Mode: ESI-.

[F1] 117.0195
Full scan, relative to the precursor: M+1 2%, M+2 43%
m/z 40.0091 : 40 / 71.0507 : 49 / 73.0296 : 1000 C3H5O2- / 99.0087 : 91 C4H3O3- / 117.0195 : 319 C4H5O4- precursor.
[M-H]- of C4H6O4, probably Succinic acid, O=C(O)CCC(=O)O. RT = 498 s Energy setting: 77.
Ranked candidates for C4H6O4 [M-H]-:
  Succinic acid, O=C(O)CCC(=O)O, p=0.78
  none of these, p=0.22

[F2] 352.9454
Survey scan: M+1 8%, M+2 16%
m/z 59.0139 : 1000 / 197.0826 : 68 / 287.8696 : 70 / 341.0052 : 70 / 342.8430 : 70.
Best ion formula, uncertain: C9H5O13S-. This scan alone may not settle the call. RT = 496 s Energy setting: 77.

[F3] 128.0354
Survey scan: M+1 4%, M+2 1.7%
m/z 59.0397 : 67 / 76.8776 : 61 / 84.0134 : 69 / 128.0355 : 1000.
Composition C5H6NO3-; not identified further. RT = 498 s Energy setting: 77.

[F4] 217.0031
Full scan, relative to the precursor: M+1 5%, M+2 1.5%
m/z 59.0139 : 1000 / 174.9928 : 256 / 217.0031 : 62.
Mass differences fit C2H2O to 174.9928. Ranked ion formulas (unconfirmed): C4H11O6P2- (score 0.21, explains 80%). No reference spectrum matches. RT = 498 s Energy setting: 77.

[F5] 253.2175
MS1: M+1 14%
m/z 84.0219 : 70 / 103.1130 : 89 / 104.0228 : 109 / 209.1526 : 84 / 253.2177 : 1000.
C16H29O2-; most likely C16H30O2 as [M-H]-. No structure assigned. RT = 496 s Energy setting: 77.

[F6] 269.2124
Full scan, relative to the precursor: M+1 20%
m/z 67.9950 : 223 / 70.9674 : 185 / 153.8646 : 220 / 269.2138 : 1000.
Best ion formula, uncertain: C16H29O3-. This scan alone may not settle the call. RT = 501 s Energy setting: 77.

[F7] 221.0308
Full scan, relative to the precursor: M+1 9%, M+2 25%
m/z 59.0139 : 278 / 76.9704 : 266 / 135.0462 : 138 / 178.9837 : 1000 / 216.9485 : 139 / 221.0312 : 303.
Likely inorganic or metal-containing ion. RT = 500 s Energy setting: 77.

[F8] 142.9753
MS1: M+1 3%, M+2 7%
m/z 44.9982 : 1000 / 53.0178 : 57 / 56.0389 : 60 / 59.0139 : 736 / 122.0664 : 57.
Reads as salt cluster ion (C3H4O4K-). RT = 497 s Energy setting: 77.

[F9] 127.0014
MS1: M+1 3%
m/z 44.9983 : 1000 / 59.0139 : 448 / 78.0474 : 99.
Reads as salt cluster ion (C3H4O4Na-). RT = 496 s Energy setting: 77.

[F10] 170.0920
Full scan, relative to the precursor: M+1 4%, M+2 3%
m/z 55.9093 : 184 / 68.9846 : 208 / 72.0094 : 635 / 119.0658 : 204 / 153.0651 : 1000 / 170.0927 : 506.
Mass differences fit NH3 to 153.0651. No formula scored well. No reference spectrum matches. RT = 501 s Energy setting: 77.

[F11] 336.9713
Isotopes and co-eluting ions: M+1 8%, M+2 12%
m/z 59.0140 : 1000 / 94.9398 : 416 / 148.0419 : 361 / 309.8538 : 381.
Reads as salt cluster ion (C8H12O8NaK2-). This scan alone may not settle the call. RT = 499 s Energy setting: 77.

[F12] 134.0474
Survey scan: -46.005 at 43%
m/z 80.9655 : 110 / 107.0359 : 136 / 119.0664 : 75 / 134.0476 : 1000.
Composition C5H4N5-; not identified further. RT = 503 s Energy setting: 77.

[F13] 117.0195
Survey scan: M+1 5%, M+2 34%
m/z 71.0507 : 46 / 73.0296 : 1000 C3H5O2- / 99.0090 : 106 C4H3O3- / 117.0193 : 381 C4H5O4- precursor.
[M-H]- of C4H6O4, probably Succinic acid, O=C(O)CCC(=O)O. RT = 502 s Energy setting: 77.
Ranked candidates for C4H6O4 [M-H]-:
  Succinic acid, O=C(O)CCC(=O)O, p=0.78
  none of these, p=0.22

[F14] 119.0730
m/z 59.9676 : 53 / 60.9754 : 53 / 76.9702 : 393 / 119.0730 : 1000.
Likely inorganic or metal-containing ion. The spectrum may be mixed. RT = 501 s Energy setting: 77.

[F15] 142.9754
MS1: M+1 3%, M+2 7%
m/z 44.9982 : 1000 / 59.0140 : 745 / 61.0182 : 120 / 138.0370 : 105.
Reads as salt cluster ion (C3H4O4K-). RT = 501 s Energy setting: 77.

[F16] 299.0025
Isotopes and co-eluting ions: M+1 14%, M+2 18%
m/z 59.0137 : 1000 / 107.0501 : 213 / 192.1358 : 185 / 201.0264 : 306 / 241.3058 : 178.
Mass differences fit H3PO4 to 201.0264. No formula scored well. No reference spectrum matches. RT = 496 s Energy setting: 77.

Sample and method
Sample origin: Escherichia coli
Mass spectrometer: Thermo Orbitrap Exploris 240
Time: 0 h
Dose: 4x MIC
Strain: clinical isolate
Material: bacterial cell pellet
Dataset: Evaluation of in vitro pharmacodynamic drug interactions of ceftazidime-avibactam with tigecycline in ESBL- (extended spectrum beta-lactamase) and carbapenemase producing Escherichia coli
